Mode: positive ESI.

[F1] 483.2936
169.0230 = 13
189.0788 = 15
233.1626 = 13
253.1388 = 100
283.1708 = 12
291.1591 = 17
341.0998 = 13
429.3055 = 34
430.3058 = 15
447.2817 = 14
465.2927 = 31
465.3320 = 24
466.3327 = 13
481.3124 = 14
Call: Best ion formula, uncertain: C24H44NaO8+. This scan alone may not settle the call. Some main peaks are unassigned, so the spectrum may be mixed. It comes off at 5.7 min.

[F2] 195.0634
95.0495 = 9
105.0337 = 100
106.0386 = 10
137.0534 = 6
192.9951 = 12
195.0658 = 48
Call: Tentative formulas, best first: C10H11O4+ (59% of fragment height). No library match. It comes off at 5.7 min.

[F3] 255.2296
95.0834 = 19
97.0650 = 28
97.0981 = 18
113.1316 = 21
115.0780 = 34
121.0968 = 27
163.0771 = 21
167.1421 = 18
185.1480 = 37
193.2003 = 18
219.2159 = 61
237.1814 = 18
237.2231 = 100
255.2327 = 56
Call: Best ion formula, uncertain: C16H31O2+. Some main peaks are unassigned, so the spectrum may be mixed. It comes off at 5.7 min.

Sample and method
Organism: Homo sapiens
Mass spectrometer: maXis
Sample metadata: material: skin swab; method: reverse phase C18, positive ESI, maXis II; treatment: decomposition of donor body outdoors; clinical group: deceased; extract: 80% methanol
Study: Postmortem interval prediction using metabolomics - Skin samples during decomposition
